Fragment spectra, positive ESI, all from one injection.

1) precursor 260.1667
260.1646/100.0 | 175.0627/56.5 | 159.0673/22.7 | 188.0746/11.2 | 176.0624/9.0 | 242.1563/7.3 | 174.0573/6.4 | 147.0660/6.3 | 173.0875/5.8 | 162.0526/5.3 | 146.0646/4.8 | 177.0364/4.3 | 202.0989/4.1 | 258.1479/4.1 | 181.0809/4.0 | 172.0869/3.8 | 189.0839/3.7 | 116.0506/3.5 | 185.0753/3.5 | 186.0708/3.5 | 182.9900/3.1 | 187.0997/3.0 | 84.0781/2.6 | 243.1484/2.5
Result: Reads as calcium adduct ion (CaC15H26N+). RT = 3.2 min

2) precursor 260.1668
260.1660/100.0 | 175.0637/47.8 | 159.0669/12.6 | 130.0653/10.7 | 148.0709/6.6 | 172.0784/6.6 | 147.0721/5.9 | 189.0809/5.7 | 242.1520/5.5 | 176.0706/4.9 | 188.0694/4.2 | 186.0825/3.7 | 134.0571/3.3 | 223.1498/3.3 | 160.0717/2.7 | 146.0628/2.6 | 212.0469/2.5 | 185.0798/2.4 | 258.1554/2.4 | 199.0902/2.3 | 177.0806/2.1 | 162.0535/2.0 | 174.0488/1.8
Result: Reads as calcium adduct ion (CaC15H26N+). RT = 3.2 min

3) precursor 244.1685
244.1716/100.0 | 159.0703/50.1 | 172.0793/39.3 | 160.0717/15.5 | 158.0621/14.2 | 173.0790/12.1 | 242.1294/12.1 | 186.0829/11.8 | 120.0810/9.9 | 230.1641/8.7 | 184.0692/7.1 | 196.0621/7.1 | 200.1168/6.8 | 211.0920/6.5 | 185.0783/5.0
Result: Ion formula probably C16H22NO+. This scan alone may not settle the call. Some main peaks are unassigned, so the spectrum may be mixed. RT = 3.2 min

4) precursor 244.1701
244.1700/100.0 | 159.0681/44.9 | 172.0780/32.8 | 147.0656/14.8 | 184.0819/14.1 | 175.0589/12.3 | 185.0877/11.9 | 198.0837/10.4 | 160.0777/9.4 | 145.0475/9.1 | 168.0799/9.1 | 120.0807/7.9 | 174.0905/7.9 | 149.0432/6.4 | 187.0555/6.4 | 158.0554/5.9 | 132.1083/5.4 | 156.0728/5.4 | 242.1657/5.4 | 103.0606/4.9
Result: C16H22NO+; most likely C16H21NO as [M+H]+. No structure assigned. RT = 3.3 min

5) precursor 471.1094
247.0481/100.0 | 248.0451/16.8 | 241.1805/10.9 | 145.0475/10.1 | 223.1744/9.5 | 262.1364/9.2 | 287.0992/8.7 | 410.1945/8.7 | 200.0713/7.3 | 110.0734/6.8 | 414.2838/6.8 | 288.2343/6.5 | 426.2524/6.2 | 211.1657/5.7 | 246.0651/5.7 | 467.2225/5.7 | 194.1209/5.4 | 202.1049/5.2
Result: The ion is C26H16N4NaO4+. This scan alone may not settle the call. RT = 3.3 min

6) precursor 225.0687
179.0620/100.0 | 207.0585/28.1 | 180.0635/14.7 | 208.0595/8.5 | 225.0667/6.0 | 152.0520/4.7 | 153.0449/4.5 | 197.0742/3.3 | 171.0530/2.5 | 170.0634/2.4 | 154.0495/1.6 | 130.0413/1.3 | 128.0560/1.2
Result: Losses from the precursor: H2O to 207.0585, CH2O2 to 179.0620. Ion formula probably C13H9N2O2+. This scan alone may not settle the call. RT = 3.4 min.
Possible structures for C13H8N2O2 [M+H]+ (probability): 45% phenazine-1-carboxylic acid, O=C(O)c1cccc2nc3ccccc3nc12; 55% none of these

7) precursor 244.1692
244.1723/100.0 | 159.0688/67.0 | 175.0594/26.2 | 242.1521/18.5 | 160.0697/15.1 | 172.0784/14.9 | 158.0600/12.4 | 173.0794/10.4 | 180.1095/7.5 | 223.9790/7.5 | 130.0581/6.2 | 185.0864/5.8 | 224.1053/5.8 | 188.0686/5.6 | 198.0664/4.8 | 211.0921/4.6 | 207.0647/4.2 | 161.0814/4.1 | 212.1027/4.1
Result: Ion formula probably C16H22NO+. This scan alone may not settle the call. RT = 3.4 min

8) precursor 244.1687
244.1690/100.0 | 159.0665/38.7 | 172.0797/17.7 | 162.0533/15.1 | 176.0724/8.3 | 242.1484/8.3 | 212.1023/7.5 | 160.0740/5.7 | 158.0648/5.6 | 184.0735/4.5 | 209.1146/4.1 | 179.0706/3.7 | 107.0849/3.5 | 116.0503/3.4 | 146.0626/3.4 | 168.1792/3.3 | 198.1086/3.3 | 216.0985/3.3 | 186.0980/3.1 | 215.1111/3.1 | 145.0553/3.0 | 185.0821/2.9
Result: Peaks explained: 160.0740 C10H10NO+, 116.0503 C8H6N+, 107.0849 C8H11+. The ion is C16H22NO+. RT = 3.5 min

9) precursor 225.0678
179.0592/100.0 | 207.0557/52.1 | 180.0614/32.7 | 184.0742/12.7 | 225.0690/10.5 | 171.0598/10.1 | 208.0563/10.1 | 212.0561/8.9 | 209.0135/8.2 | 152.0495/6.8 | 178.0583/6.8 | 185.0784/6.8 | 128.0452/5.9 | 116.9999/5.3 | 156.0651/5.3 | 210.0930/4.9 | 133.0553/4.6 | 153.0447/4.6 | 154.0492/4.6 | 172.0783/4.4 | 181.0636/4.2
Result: Losses from the precursor: H2O to 207.0557. Tentatively phenazine-1-carboxylic acid, O=C(O)c1cccc2nc3ccccc3nc12 (C13H8N2O2, [M+H]+). This scan alone may not settle the call. RT = 3.5 min.
Possible structures for C13H8N2O2 [M+H]+ (probability): 50% phenazine-1-carboxylic acid, O=C(O)c1cccc2nc3ccccc3nc12; 50% none of these

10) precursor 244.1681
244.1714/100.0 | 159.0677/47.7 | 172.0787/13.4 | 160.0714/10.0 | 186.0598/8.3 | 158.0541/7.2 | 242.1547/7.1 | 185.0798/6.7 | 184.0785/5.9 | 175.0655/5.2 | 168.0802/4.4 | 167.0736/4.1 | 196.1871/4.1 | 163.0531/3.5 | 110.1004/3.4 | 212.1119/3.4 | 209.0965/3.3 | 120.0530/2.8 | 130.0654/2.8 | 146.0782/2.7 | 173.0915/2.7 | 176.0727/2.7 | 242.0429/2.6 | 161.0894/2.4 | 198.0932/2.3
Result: Ion formula probably C16H22NO+. This scan alone may not settle the call. RT = 3.6 min

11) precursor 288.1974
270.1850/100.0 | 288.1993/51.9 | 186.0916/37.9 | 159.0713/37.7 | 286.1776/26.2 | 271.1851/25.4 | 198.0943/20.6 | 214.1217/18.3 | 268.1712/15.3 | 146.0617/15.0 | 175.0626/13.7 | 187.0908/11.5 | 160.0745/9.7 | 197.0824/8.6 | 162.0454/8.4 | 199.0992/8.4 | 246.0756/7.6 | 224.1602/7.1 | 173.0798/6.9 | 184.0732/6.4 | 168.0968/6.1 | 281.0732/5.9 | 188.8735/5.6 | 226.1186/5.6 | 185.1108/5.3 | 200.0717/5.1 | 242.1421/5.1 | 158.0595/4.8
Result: Losses from the precursor: H2O to 270.1850. Fragment formulas: 270.1850 C18H24NO+, 214.1217 C14H16NO+, 186.0916 C12H12NO+, 158.0595 C10H8NO+, 146.0617 C9H8NO+. Ion formula probably C18H26NO2+. RT = 3.6 min

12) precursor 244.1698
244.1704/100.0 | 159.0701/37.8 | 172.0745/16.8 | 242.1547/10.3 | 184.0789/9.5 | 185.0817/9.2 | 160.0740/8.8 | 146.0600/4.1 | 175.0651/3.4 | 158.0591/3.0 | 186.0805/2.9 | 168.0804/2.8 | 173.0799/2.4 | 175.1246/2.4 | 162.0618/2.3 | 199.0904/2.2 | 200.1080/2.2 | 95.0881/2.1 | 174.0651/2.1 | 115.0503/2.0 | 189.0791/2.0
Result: HHQ, CCCCCCCc1cc(=O)c2ccccc2[nH]1; C16H21NO, [M+H]+. No standard was run. RT = 3.6 min

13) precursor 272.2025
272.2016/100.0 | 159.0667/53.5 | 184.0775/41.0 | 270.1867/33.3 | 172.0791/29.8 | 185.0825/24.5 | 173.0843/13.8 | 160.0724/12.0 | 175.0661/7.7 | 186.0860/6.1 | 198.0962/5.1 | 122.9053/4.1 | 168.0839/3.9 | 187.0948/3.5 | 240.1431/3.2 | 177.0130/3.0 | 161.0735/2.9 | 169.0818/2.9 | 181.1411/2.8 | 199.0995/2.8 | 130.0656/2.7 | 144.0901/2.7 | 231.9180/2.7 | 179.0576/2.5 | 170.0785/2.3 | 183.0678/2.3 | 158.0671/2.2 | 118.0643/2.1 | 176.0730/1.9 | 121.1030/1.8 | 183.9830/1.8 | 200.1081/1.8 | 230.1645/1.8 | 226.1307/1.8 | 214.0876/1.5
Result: Ion formula probably C18H26NO+. This scan alone may not settle the call. RT = 3.6 min

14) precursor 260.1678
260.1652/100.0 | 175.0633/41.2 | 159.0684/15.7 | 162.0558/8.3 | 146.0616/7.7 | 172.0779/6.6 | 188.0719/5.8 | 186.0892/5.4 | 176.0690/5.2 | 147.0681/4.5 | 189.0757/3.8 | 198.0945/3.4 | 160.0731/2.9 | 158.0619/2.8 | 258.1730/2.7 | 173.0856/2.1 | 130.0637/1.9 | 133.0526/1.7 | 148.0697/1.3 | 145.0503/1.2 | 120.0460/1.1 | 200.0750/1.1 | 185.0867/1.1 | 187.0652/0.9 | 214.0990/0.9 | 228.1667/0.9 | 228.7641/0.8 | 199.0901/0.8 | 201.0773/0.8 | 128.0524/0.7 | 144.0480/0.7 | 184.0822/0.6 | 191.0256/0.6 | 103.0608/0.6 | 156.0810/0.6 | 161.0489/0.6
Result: Reads as calcium adduct ion (CaC15H26N+). RT = 3.8 min

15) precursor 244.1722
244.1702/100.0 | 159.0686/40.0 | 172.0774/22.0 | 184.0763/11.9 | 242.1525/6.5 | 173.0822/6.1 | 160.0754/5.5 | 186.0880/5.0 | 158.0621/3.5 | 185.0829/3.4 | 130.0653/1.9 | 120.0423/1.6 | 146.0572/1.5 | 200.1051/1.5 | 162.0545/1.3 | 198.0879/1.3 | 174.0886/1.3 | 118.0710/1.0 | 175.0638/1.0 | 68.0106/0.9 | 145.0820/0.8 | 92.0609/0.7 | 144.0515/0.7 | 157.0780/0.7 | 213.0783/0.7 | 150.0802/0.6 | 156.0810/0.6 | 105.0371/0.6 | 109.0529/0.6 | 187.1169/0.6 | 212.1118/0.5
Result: [M+H]+ of C16H21NO, probably HHQ, CCCCCCCc1cc(=O)c2ccccc2[nH]1. This scan alone may not settle the call. RT = 3.8 min.
Possible structures for C16H21NO [M+H]+ (probability): 85% HHQ, CCCCCCCc1cc(=O)c2ccccc2[nH]1; 15% none of these

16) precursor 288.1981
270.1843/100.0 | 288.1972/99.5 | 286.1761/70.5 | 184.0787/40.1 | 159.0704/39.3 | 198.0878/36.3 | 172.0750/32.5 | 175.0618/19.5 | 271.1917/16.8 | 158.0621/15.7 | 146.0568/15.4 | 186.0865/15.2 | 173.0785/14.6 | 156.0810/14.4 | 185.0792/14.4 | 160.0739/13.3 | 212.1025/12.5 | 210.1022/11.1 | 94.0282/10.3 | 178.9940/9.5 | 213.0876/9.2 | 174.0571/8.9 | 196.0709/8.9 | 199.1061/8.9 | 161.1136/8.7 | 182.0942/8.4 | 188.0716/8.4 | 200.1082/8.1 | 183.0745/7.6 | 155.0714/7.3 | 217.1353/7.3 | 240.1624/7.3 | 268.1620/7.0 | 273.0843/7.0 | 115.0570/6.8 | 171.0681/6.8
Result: Losses from the precursor: H2O to 270.1843. The ion is C18H26NO2+. RT = 3.8 min

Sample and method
Source: Pseudomonas aeruginosa
Mass spectrometer: microTOF LC
Study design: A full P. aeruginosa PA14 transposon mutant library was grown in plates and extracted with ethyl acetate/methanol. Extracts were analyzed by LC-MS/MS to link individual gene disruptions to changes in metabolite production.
Sample: strain: PA14; genotype: transposon insertion mutant from library; extract: ethyl acetate/methanol
Data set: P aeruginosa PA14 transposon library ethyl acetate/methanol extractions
